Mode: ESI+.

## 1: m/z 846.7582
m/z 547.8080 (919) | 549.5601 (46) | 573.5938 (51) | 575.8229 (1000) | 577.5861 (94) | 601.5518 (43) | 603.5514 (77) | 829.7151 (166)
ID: Ion formula C53H100NO6+; adduct and structure open. This scan alone may not settle the call. Much of the strong signal is not assigned to this ion. RT 27.3 min.

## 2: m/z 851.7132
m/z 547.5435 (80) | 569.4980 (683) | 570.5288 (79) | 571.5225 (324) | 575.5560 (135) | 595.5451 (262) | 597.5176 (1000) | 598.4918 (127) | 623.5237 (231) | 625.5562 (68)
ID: Ion formula C53H96NaO6+; adduct and structure open. This scan alone may not settle the call. RT 27.4 min.

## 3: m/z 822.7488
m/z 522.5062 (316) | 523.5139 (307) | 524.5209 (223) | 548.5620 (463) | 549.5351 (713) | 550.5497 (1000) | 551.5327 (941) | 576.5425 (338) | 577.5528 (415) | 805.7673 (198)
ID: Best ion formula, uncertain: C51H98NO6+. The selected precursor is its M+2 isotope peak. RT 27.4 min.

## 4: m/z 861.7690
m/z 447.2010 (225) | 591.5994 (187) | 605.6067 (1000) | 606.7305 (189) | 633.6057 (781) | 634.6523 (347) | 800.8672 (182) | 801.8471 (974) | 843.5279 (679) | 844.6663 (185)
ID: Ion formula C53H101N2O6+; adduct and structure open. Another ion of the same compound would help confirm this. RT 27.4 min.

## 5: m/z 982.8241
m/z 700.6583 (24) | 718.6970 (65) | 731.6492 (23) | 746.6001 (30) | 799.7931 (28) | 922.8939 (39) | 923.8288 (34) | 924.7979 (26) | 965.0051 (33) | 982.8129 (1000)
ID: Best ion formula, uncertain: C58H113NO8P+. Another ion of the same compound would help confirm this. RT 27.4 min.

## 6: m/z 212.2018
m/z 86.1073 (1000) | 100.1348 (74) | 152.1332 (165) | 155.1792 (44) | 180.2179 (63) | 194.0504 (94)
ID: Best ion formula, uncertain: C13H26NO+. Much of the strong signal is not assigned to this ion. RT 27.6 min.

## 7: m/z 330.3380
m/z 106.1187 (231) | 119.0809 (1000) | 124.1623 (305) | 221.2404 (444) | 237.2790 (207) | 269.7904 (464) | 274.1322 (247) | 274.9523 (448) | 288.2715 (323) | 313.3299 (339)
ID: Best ion formula, uncertain: C20H44NO2+. Much of the strong signal is not assigned to this ion. RT 27.6 min.

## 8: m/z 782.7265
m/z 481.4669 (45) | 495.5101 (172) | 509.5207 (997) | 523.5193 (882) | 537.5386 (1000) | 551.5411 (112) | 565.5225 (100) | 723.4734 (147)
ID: Best ion formula, uncertain: C48H96NO6+. This scan alone may not settle the call. RT 27.6 min.

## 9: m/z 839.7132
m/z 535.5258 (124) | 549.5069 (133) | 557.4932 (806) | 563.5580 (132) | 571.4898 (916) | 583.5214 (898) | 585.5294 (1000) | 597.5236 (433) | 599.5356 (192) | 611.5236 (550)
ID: Best ion formula, uncertain: C52H96NaO6+. RT 27.6 min.

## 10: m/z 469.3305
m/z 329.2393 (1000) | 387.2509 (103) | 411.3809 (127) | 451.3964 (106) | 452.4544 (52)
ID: Best ion formula, uncertain: C28H46NaO4+. This scan alone may not settle the call. Much of the strong signal is not assigned to this ion. RT 27.6 min.

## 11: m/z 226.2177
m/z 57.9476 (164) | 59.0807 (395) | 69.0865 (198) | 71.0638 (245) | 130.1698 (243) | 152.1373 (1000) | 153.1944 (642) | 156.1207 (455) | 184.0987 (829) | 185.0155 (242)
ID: Best ion formula, uncertain: C14H28NO+. This scan alone may not settle the call. Much of the strong signal is not assigned to this ion. RT 27.7 min.

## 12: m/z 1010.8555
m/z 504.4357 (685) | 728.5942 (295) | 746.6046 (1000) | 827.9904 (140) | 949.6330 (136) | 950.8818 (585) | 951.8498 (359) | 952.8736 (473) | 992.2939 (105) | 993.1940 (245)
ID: Best ion formula, uncertain: C60H117NO8P+. RT 27.7 min.

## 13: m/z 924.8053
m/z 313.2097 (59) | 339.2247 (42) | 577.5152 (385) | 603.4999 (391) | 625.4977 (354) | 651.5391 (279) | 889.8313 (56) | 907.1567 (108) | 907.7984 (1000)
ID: Ion formula C59H106NO6+; adduct and structure open. RT 27.7 min.

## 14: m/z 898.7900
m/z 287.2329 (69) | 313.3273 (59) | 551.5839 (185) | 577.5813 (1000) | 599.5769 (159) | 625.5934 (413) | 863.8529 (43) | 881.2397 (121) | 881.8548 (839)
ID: Ion formula C57H104NO6+; adduct and structure open. This scan alone may not settle the call. (p = 0.96). RT 27.7 min.
Peak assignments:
  625.5934 C43H77O2+

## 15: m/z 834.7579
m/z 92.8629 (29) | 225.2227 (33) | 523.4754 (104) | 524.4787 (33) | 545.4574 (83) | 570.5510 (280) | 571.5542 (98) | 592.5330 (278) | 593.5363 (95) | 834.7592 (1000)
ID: Best ion formula, uncertain: C52H100NO6+. This scan alone may not settle the call. RT 27.7 min.

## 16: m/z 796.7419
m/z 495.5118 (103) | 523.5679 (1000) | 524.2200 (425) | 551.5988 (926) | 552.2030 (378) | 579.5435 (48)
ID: Best ion formula, uncertain: C49H98NO6+. RT 27.8 min.

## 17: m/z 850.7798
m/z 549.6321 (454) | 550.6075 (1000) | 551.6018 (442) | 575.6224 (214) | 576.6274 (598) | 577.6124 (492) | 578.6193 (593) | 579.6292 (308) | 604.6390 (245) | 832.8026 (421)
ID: Best ion formula, uncertain: C53H102NO6+. The selected precursor is its M+2 isotope peak. RT 27.8 min.

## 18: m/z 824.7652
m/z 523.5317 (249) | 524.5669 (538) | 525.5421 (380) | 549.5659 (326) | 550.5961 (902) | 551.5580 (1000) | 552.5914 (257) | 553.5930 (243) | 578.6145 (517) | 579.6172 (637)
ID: Best ion formula, uncertain: C51H100NO6+. The selected precursor is its M+2 isotope peak. RT 27.8 min.

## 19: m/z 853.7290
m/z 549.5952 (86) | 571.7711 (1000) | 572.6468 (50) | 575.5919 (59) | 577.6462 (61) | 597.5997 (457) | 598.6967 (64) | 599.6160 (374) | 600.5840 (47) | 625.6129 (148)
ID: Ion formula C53H98NaO6+; adduct and structure open. This scan alone may not settle the call. RT 27.8 min.

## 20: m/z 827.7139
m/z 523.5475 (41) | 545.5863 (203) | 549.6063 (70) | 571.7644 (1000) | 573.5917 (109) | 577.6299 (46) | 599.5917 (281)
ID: Ion formula C51H96NaO6+; adduct and structure open. This scan alone may not settle the call. Much of the strong signal is not assigned to this ion. RT 27.8 min.

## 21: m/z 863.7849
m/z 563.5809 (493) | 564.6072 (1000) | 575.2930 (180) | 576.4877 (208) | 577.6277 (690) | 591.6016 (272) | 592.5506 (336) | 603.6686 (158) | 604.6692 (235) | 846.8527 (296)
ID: Best ion formula, uncertain: C53H103N2O6+. Another ion of the same compound would help confirm this. RT 27.8 min.

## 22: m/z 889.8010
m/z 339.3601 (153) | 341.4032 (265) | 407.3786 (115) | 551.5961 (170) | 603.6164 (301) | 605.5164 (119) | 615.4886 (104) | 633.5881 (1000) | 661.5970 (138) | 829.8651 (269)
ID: Best ion formula, uncertain: C55H105N2O6+. Another ion of the same compound would help confirm this. RT 27.9 min.

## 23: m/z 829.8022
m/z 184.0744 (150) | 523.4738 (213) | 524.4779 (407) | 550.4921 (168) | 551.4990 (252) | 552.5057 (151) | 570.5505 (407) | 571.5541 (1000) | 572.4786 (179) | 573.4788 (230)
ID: Not annotated. RT 27.9 min.

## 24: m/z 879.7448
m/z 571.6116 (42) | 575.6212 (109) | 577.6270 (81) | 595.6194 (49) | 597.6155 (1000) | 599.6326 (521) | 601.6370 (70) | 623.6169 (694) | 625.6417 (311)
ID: Ion formula C55H100NaO6+; adduct and structure open. This scan alone may not settle the call. RT 27.9 min.

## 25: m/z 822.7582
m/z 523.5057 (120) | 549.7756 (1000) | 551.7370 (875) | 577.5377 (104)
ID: Best ion formula, uncertain: C51H100NO6+. Much of the strong signal is not assigned to this ion. RT 27.9 min.

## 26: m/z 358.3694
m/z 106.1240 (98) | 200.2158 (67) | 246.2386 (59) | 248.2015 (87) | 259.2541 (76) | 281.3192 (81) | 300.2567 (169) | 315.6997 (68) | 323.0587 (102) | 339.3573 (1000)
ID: Best ion formula, uncertain: C22H48NO2+. Much of the strong signal is not assigned to this ion. RT 27.9 min.

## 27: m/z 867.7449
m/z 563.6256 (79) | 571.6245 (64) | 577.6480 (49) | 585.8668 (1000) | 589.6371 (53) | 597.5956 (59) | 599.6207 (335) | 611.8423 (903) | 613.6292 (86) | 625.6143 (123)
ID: Ion formula C54H100NaO6+; adduct and structure open. This scan alone may not settle the call. Much of the strong signal is not assigned to this ion. RT 28.0 min.

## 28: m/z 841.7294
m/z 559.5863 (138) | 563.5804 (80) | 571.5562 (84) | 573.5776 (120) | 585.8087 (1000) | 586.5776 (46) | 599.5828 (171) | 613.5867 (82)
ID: Ion formula C52H98NaO6+; adduct and structure open. This scan alone may not settle the call. Much of the strong signal is not assigned to this ion. RT 28.0 min.

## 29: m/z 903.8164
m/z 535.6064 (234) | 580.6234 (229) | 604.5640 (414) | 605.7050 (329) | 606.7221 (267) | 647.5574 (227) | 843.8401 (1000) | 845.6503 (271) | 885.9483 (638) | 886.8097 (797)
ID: Best ion formula, uncertain: C56H107N2O6+. Another ion of the same compound would help confirm this. RT 28.1 min.

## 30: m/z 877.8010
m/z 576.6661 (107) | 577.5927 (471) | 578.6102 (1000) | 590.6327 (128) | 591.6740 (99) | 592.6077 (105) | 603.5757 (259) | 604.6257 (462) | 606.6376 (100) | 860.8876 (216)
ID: Best ion formula, uncertain: C54H105N2O6+. This scan alone may not settle the call. RT 28.1 min.

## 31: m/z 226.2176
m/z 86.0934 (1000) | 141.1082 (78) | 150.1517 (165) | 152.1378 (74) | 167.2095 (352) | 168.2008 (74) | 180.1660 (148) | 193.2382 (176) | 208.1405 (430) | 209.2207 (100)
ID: Best ion formula, uncertain: C14H28NO+. This scan alone may not settle the call. Much of the strong signal is not assigned to this ion. RT 28.1 min.

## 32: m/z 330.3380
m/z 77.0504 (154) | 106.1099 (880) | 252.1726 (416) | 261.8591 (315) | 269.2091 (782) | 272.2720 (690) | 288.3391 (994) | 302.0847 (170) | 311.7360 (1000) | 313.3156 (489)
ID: Best ion formula, uncertain: C20H44NO2+. Much of the strong signal is not assigned to this ion. RT 28.2 min.

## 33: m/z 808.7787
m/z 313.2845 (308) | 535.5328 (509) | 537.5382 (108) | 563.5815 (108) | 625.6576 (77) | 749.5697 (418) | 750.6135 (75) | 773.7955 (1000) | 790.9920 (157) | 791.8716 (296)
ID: Best ion formula, uncertain: C51H102NO5+. Much of the strong signal is not assigned to this ion. RT 28.2 min.

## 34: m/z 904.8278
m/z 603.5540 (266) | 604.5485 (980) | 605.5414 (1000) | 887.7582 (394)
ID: Ion formula C57H108NO6+; adduct and structure open. The selected precursor is its M+2 isotope peak. RT 28.2 min.

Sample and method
Organism or sample type: Homo sapiens
Acquired on: LTQ Orbitrap Velos
Strain: HEK293T
Material: cells
Time: 48 h
Treatment: viral protein N plasmid
Title: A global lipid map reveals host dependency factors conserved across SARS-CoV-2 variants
